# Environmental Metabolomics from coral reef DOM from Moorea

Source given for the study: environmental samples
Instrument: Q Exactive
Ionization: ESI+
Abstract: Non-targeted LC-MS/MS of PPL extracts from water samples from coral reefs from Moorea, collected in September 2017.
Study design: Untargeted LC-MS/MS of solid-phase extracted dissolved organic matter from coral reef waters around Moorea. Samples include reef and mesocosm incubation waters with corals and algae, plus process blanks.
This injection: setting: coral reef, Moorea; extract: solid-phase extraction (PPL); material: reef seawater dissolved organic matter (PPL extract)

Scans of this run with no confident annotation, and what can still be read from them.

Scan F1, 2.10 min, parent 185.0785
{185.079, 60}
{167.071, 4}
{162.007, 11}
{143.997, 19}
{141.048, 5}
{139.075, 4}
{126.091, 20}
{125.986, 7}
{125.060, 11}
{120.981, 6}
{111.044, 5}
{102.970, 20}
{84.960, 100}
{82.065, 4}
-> Ion formula probably C7H14NaO4+. This spectrum alone may not be enough to confirm it. Some main peaks are unassigned, so the spectrum may be mixed.

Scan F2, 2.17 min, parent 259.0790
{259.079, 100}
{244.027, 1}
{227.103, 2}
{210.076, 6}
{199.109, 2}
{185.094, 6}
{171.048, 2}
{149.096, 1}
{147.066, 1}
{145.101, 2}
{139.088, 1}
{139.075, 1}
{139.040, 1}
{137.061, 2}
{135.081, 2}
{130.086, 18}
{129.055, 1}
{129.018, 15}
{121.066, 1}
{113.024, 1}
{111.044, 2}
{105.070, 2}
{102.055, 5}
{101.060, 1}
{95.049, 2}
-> Ion formula probably C9H16NaO7+. This ion alone may not settle the call.

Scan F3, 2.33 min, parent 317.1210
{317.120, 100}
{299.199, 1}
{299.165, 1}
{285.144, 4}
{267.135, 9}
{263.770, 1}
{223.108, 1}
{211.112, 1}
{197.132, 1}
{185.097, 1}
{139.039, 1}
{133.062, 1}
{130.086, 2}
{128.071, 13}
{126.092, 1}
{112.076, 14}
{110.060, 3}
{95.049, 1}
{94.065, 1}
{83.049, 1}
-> Fragments with one fitting formula: 128.071 C6H10NO2+, 126.092 C7H12NO+, 112.076 C6H10NO+, 110.060 C6H8NO+, 95.049 C6H7O+, 94.065 C6H8N+, 83.049 C5H7O+. No formula scored well. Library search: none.

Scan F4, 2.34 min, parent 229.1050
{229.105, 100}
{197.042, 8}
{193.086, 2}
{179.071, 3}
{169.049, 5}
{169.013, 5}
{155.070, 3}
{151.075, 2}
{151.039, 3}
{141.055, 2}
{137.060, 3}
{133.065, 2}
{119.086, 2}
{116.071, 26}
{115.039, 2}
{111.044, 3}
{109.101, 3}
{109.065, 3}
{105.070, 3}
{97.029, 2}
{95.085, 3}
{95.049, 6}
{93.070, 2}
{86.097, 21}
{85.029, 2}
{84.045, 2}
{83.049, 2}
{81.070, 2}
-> Fragments with one fitting formula: 155.070 C8H11O3+, 119.086 C9H11+, 115.039 C5H7O3+, 105.070 C8H9+, 95.085 C7H11+, 93.070 C7H9+, 86.097 C5H12N+, 84.045 C4H6NO+. Often a marker: 86.097 (leucine or isoleucine immonium); isomers are possible. No formula scored well. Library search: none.

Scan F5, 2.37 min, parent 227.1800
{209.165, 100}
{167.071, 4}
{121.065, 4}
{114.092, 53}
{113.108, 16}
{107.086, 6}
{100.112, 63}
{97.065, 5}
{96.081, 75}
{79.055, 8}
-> The ion at 114.092 would be the monomer if this is a proton-bound dimer. Fragments with one fitting formula: 107.086 C8H11+, 79.055 C6H7+. No formula scored well. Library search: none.

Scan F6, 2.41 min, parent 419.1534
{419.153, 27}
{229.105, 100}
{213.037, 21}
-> Likely formula C16H28O11 ([M+Na]+, ion C16H28NaO11+).

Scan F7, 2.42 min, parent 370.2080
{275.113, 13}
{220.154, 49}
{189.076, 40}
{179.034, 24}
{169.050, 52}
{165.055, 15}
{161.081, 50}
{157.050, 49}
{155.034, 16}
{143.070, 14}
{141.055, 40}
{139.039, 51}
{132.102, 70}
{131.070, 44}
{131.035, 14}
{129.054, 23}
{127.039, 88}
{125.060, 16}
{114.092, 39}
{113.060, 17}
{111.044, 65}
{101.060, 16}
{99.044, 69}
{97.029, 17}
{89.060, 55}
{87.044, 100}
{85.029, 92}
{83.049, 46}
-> Fragments: 127.039 C6H7O3+, 87.044 C4H7O2+, 85.029 C4H5O2+. Ion formula probably C15H32NO9+.

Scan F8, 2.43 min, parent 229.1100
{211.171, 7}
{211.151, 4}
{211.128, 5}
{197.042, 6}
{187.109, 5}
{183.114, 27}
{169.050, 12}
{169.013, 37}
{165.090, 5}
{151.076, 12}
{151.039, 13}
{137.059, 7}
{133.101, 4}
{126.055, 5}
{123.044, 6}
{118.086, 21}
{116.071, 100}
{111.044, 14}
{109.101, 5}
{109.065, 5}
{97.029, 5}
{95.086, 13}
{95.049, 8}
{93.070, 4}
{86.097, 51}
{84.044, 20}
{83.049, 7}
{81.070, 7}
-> Fragments with one fitting formula: 151.076 C9H11O2+, 109.065 C7H9O+, 95.086 C7H11+, 95.049 C6H7O+, 86.097 C5H12N+, 84.044 C4H6NO+, 83.049 C5H7O+, 81.070 C6H9+. Often a marker: 86.097 (leucine or isoleucine immonium), 84.044 (glutamate or glutamine fragment); isomers are possible. No formula scored well. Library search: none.
